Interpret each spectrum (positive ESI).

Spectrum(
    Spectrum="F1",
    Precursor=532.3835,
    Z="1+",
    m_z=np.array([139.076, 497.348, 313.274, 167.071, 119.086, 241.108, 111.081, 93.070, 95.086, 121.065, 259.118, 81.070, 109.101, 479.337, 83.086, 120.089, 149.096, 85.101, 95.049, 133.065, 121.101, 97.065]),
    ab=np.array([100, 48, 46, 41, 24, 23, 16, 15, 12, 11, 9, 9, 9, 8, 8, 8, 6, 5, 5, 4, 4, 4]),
    ann=["C8H11O2+", "C28H49O7+", "C19H37O3+", "C9H11O3+", "C9H11+", "C12H17O5+", "C7H11O+", "C7H9+", "C7H11+", "C8H9O+", "C12H19O6+", "C6H9+", "C8H13+", "C28H47O6+", "C6H11+", "", "", "C6H13+", "C6H7O+", "C9H9O+", "", "C6H9O+"]
)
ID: Tentative composition C28H54NO8+. It comes off at 441 s.

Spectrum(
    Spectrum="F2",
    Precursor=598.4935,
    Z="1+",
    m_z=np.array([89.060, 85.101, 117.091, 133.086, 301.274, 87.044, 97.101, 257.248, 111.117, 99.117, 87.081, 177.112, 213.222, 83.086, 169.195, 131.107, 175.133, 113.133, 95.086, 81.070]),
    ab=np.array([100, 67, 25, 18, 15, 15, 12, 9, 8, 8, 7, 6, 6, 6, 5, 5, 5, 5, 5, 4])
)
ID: Fragments with one fitting formula: 169.195 C12H25+, 131.107 C7H15O2+, 117.091 C6H13O2+, 111.117 C8H15+, 99.117 C7H15+, 97.101 C7H13+, 89.060 C4H9O2+, 87.081 C5H11O+, 87.044 C4H7O2+, 85.101 C6H13+, 83.086 C6H11+. Commonly read as 89.060 (polyethylene glycol unit), though other structures fit. Formula: undetermined. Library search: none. It comes off at 438 s.

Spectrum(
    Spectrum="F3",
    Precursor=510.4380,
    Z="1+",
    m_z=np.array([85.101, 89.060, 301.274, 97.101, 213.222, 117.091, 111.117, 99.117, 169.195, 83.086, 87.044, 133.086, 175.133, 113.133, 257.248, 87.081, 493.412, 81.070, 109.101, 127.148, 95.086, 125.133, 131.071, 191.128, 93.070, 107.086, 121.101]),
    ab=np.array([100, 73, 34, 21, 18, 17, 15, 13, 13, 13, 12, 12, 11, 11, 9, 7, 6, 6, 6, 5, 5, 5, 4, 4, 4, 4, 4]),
    ann=["C6H13+", "", "", "C7H13+", "C14H29O+", "C6H13O2+", "C8H15+", "C7H15+", "C12H25+", "C6H11+", "C4H7O2+", "", "C9H19O3+", "C8H17+", "C16H33O2+", "C5H11O+", "C27H57O7+", "C6H9+", "C8H13+", "C9H19+", "C7H11+", "C9H17+", "C6H11O3+", "C9H19O4+", "C7H9+", "C8H11+", ""]
)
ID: [M+NH4]+ of C27H56O7; a weak lead is CCCCCCCCCCCCCCCOCCOCCOCCOCCOCCOCCO or something close to it. Class: Organooxygen compounds. Confidence 0.52. It comes off at 445 s.

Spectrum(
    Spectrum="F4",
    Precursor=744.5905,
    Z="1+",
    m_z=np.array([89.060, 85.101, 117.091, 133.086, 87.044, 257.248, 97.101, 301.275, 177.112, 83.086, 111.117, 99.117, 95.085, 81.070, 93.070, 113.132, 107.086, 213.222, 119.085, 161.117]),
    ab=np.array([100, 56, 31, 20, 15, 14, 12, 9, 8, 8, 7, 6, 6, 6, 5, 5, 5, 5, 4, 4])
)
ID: Fragments with one fitting formula: 117.091 C6H13O2+, 111.117 C8H15+, 99.117 C7H15+, 97.101 C7H13+, 95.085 C7H11+, 93.070 C7H9+, 89.060 C4H9O2+, 87.044 C4H7O2+, 85.101 C6H13+, 83.086 C6H11+, 81.070 C6H9+. Commonly read as 89.060 (polyethylene glycol unit), though other structures fit. Formula: undetermined. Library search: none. It comes off at 446 s.

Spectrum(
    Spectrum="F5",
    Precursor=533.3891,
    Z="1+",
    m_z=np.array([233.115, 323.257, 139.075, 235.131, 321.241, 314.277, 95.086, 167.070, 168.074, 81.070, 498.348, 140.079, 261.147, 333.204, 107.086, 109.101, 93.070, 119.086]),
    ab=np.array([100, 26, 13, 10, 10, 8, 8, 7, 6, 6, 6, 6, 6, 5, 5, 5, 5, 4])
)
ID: Tentative composition C28H54NO8+. What was isolated is the M+1 isotope of that ion. It comes off at 437 s.

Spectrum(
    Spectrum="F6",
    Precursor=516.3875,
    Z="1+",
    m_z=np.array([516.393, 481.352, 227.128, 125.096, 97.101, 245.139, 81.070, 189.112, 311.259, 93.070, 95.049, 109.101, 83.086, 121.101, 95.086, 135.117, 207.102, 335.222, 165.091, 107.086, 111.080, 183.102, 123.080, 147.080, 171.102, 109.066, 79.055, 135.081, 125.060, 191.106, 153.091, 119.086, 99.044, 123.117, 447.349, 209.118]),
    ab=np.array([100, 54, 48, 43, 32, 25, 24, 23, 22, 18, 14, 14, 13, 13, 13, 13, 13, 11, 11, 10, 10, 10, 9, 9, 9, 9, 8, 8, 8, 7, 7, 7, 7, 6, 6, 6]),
    ann=["C28H54NO7+ precursor", "C28H49O6+", "C12H19O4+", "", "C7H13+", "C12H21O5+", "C6H9+", "C9H17O4+", "C19H35O3+", "C7H9+", "C6H7O+", "C8H13+", "C6H11+", "", "C7H11+", "C10H15+", "C12H15O3+", "", "C10H13O2+", "C8H11+", "C7H11O+", "C10H15O3+", "", "C10H11O+", "C9H15O3+", "C7H9O+", "C6H7+", "", "C7H9O2+", "C12H15O2+", "C9H13O2+", "C9H11+", "C5H7O2+", "C9H15+", "", "C12H17O3+"]
)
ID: Tentative composition C28H54NO7+. It comes off at 443 s.

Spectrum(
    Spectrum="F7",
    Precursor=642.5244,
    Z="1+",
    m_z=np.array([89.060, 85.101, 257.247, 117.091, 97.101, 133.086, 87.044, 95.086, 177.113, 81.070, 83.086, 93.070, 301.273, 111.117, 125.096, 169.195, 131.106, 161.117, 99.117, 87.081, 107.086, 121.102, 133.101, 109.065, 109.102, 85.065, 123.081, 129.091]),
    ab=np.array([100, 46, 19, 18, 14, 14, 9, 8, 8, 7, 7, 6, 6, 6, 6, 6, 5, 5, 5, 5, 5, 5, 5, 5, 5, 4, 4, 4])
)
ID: Fragments with one fitting formula: 169.195 C12H25+, 161.117 C8H17O3+, 117.091 C6H13O2+, 111.117 C8H15+, 107.086 C8H11+, 99.117 C7H15+, 97.101 C7H13+, 95.086 C7H11+, 93.070 C7H9+, 89.060 C4H9O2+, 87.081 C5H11O+, 87.044 C4H7O2+, 85.101 C6H13+, 83.086 C6H11+, 81.070 C6H9+. Commonly read as 89.060 (polyethylene glycol unit), though other structures fit. Formula: undetermined. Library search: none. It comes off at 437 s.

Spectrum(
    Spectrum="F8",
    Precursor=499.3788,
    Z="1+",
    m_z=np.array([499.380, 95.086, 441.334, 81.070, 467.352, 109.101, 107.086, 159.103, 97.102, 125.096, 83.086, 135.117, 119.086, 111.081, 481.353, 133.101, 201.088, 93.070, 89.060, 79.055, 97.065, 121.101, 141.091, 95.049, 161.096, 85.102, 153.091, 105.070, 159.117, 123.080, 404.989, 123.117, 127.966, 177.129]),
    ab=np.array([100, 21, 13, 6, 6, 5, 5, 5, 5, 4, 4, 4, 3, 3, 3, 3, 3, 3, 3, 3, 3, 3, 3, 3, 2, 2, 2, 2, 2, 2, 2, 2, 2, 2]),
    ann=["C32H51O4+ precursor", "C7H11+", "", "C6H9+", "C31H47O3+", "C8H13+", "C8H11+", "C8H15O3+", "C7H13+", "", "C6H11+", "C10H15+", "C9H11+", "C7H11O+", "", "", "", "C7H9+", "", "C6H7+", "C6H9O+", "", "C8H13O2+", "C6H7O+", "C11H13O+", "C6H13+", "C9H13O2+", "C8H9+", "C12H15+", "", "", "C9H15+", "", "C12H17O+"]
)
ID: Tentative composition C32H51O4+. A better scan would help confirm this. Confidence 0.77. It comes off at 442 s.

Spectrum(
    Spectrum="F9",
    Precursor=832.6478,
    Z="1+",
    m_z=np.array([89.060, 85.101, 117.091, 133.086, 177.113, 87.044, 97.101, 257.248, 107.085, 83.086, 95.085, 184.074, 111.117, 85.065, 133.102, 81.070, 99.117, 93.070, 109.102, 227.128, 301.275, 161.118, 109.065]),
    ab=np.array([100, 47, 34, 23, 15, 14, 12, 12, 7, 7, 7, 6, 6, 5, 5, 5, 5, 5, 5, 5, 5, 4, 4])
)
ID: Fragments with one fitting formula: 117.091 C6H13O2+, 111.117 C8H15+, 107.085 C8H11+, 99.117 C7H15+, 97.101 C7H13+, 95.085 C7H11+, 89.060 C4H9O2+, 87.044 C4H7O2+, 85.101 C6H13+, 85.065 C5H9O+, 83.086 C6H11+, 81.070 C6H9+. Commonly read as 89.060 (polyethylene glycol unit), though other structures fit. Formula: undetermined. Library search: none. It comes off at 440 s.

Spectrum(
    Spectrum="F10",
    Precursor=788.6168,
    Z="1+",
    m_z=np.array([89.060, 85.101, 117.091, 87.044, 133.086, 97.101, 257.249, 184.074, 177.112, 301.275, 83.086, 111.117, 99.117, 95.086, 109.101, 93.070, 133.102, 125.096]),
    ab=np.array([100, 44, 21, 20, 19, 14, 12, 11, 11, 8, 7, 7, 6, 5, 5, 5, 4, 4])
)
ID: Fragments with one fitting formula: 117.091 C6H13O2+, 111.117 C8H15+, 109.101 C8H13+, 99.117 C7H15+, 97.101 C7H13+, 95.086 C7H11+, 89.060 C4H9O2+, 87.044 C4H7O2+, 85.101 C6H13+, 83.086 C6H11+. Commonly read as 89.060 (polyethylene glycol unit), though other structures fit. Formula: undetermined. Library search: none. It comes off at 443 s.

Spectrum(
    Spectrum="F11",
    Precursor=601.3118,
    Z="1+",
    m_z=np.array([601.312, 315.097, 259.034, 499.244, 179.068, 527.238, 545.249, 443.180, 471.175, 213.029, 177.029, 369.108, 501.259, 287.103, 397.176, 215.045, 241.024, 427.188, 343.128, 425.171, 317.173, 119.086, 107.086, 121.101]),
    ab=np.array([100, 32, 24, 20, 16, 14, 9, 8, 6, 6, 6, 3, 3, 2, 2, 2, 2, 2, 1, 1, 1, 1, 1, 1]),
    ann=["C28H51NaO10P+ precursor", "C12H21NaO6P+", "C8H13NaO6P+", "C23H41NaO8P+", "C8H12NaO3+", "C24H41NaO9P+", "C24H43NaO10P+", "C19H33NaO8P+", "C20H33NaO9P+", "C7H11NaO4P+", "C4H11NaO4P+", "C15H23NaO7P+", "C23H43NaO8P+", "C11H21NaO5P+", "C18H31NaO6P+", "C7H13NaO4P+", "C8H11NaO5P+", "C19H33NaO7P+", "C14H25NaO6P+", "C19H31NaO7P+", "", "C9H11+", "C8H11+", ""]
)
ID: C28H51NaO10P+; most likely C28H51O10P as [M+Na]+. No structure assigned. Confidence 0.81. It comes off at 445 s.

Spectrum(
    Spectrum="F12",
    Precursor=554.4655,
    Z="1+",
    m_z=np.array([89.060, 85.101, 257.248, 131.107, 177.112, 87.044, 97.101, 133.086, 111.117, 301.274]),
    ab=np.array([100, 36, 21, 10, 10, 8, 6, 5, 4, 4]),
    ann=["", "C6H13+", "C16H33O2+", "C7H15O2+", "", "C4H7O2+", "C7H13+", "", "C8H15+", "C18H37O3+"]
)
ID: C29H64NO8+; most likely C29H60O8 as [M+NH4]+. No structure assigned. Class: Organooxygen compounds. Confidence 0.99. It comes off at 442 s.
Structure candidates for C29H60O8 [M+NH4]+, most likely first: CCCCCCCCCCCCOCCOCCOCCOCCOCCOCCOCCOC(C)C 0.30; CCCCCCCCCCCCOCCOCCOCCOCCOCCOCCOCCOCCC (in silico) 0.06; not listed 0.64

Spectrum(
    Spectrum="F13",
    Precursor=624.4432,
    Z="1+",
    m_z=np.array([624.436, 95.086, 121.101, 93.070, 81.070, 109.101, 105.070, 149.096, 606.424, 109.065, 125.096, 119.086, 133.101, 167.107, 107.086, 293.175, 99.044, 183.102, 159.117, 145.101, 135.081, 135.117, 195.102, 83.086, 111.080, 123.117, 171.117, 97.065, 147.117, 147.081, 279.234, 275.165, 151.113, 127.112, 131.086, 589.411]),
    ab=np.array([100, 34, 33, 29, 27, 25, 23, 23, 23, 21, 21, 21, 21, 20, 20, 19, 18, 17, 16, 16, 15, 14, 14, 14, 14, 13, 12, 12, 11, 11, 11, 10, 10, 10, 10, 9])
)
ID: Fragments with one fitting formula: 171.117 C13H15+, 159.117 C12H15+, 151.113 C10H15O+, 147.117 C11H15+, 135.117 C10H15+, 131.086 C10H11+, 127.112 C8H15O+, 123.117 C9H15+, 119.086 C9H11+, 111.080 C7H11O+, 109.101 C8H13+, 109.065 C7H9O+, 107.086 C8H11+, 105.070 C8H9+, 99.044 C5H7O2+, 97.065 C6H9O+, 95.086 C7H11+, 93.070 C7H9+, 83.086 C6H11+, 81.070 C6H9+. Candidate ion formulas, none certain: C42H58NO3+ 0.31. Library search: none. It comes off at 440 s.

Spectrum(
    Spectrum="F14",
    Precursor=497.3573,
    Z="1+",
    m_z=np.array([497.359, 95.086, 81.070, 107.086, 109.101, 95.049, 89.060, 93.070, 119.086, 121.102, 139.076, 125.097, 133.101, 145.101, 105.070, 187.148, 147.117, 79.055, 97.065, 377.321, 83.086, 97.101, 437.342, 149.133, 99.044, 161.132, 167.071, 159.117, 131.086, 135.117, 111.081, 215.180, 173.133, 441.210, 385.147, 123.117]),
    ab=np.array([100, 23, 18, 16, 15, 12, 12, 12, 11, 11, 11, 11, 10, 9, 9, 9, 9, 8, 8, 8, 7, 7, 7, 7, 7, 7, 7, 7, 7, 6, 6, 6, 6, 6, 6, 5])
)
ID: Fragments with one fitting formula: 173.133 C13H17+, 161.132 C12H17+, 159.117 C12H15+, 149.133 C11H17+, 147.117 C11H15+, 135.117 C10H15+, 131.086 C10H11+, 123.117 C9H15+, 119.086 C9H11+, 111.081 C7H11O+, 109.101 C8H13+, 107.086 C8H11+, 105.070 C8H9+, 99.044 C5H7O2+, 97.101 C7H13+, 97.065 C6H9O+, 95.086 C7H11+, 95.049 C6H7O+, 93.070 C7H9+, 89.060 C4H9O2+, 83.086 C6H11+, 81.070 C6H9+, 79.055 C6H7+. Commonly read as 89.060 (polyethylene glycol unit), though other structures fit. Candidate ion formulas, none certain: C27H49N2O6+ 0.12. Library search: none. It comes off at 437 s.

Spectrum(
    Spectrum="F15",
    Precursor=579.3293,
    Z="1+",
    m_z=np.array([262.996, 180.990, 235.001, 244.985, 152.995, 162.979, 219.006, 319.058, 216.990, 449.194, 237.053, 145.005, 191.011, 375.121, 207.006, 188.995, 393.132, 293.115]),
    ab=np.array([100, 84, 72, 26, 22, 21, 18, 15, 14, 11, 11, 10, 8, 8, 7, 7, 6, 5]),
    ann=["C8H8O8P+", "C4H6O6P+", "C7H8O7P+", "C8H6O7P+", "C3H6O5P+", "C4H4O5P+", "C7H8O6P+", "", "C7H6O6P+", "C20H34O9P+", "C8H14O6P+", "C5H6O3P+", "C6H8O5P+", "", "C6H8O6P+", "C6H6O5P+", "C16H26O9P+", "C12H22O6P+"]
)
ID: Tentative composition C28H52O10P+. Confidence 0.67. It comes off at 445 s.

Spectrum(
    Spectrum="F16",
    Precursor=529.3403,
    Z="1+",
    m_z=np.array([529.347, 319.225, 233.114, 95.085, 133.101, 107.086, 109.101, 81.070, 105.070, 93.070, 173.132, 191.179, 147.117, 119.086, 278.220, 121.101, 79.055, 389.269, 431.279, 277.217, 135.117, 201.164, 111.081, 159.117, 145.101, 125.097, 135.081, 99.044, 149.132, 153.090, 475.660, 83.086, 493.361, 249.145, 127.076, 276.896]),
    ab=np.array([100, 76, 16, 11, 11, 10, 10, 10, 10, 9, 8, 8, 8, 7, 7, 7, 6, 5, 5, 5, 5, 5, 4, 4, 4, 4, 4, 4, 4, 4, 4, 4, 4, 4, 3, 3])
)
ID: Fragments with one fitting formula: 173.132 C13H17+, 159.117 C12H15+, 149.132 C11H17+, 147.117 C11H15+, 135.117 C10H15+, 119.086 C9H11+, 111.081 C7H11O+, 109.101 C8H13+, 107.086 C8H11+, 105.070 C8H9+, 99.044 C5H7O2+, 95.085 C7H11+, 93.070 C7H9+, 81.070 C6H9+, 79.055 C6H7+. Formula: undetermined. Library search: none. It comes off at 439 s.

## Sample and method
Organism listed for the study: Homo sapiens
Acquired on: Q Exactive
Study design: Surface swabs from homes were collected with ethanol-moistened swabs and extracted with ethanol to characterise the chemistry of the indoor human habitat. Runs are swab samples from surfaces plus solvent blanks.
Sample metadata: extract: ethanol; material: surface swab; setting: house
Data set: Homechem LCMS data
